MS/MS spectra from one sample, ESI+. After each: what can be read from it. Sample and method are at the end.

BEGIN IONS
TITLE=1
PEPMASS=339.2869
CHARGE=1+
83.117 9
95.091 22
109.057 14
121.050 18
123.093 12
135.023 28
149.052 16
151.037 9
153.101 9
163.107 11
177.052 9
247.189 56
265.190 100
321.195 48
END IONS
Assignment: Ion formula C21H39O3+; adduct and structure open. A better scan would help confirm this. Much of the strong signal is not assigned to this ion. Elutes at 2422 s.

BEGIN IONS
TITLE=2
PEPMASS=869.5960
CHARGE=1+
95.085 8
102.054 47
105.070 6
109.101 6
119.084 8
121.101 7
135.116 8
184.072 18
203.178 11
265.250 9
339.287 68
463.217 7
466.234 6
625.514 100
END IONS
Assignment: Fragments with one fitting formula: 135.116 C10H15+, 121.101 C9H13+, 109.101 C8H13+, 105.070 C8H9+, 102.054 C4H8NO2+, 95.085 C7H11+. Elutes at 2428 s.

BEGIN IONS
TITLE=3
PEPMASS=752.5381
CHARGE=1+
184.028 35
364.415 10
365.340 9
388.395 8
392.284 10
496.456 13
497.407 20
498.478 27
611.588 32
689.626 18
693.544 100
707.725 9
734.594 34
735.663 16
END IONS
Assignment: Tentative composition C39H79NO10P+. Elutes at 2438 s.

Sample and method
Organism or sample type: Mus musculus
Mass spectrometer: LTQ Orbitrap Velos Pro
Sample metadata: method: lipidomics LC-MS/MS positive mode, LTQ Orbitrap Velos Pro; material: lung; time: 7 days
Data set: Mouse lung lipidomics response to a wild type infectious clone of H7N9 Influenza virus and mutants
Keywords: omics, lipidomics, H7N9
Accession: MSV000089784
